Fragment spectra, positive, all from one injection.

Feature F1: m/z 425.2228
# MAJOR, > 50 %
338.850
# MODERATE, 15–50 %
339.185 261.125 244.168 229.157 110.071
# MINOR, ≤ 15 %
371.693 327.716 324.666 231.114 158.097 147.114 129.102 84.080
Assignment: Small ions: 158.097 C11H12N+, 84.080 C5H10N+. Formula: undetermined. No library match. Observed at 89 s.

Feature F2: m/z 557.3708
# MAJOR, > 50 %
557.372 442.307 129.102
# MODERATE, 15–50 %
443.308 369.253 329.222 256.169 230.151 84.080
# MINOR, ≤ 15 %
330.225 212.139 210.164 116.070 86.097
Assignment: Small ions: 116.070 C5H10NO2+, 86.097 C5H12N+, 84.080 C5H10N+. Formula: undetermined. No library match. Observed at 103 s.

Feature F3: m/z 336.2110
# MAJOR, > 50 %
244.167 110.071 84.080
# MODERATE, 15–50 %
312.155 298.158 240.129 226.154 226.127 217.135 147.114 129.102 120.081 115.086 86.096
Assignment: Small ions: 120.081 C8H10N+, 115.086 C5H11N2O+, 86.096 C5H12N+, 84.080 C5H10N+. Formula: undetermined. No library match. Observed at 105 s.

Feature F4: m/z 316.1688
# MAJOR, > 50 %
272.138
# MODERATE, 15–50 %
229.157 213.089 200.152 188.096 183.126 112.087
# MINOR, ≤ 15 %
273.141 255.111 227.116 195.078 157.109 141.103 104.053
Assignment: Small ions: 141.103 C7H13N2O+. Tentative formulas, best first: C17H22N3O3+ (87% of fragment height). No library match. Observed at 133 s.

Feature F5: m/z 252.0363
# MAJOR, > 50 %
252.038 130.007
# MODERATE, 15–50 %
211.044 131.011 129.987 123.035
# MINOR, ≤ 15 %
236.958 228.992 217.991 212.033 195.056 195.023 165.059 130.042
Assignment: Tentative formulas, best first: C8H11FNO5S+ (57% of fragment height). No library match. Observed at 202 s.

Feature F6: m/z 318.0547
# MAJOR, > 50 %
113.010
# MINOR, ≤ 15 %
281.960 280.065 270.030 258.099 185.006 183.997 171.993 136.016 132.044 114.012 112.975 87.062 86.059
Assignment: Small ions: 86.059 C4H8NO+. Tentative formulas, best first: C14H12N3O4S+ (68% of fragment height). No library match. Observed at 225 s.

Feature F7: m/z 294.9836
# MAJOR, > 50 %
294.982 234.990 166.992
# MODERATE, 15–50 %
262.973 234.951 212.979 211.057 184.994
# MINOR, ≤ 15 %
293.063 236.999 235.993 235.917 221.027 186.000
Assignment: Tentative formulas, best first: C5H10N2NaO7P2+ (71% of fragment height). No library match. Observed at 232 s.

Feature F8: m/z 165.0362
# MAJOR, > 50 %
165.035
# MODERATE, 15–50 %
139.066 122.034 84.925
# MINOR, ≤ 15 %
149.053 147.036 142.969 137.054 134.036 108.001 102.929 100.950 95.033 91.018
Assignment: Small ions: 95.033 C3H3N4+. Formula: undetermined. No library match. Observed at 258 s.

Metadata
Source given for the study: Escherichia coli
Mass spectrometer: maXis 4G
Sample: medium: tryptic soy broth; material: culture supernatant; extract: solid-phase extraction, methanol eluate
Title: AMG Bloom Attack
Repository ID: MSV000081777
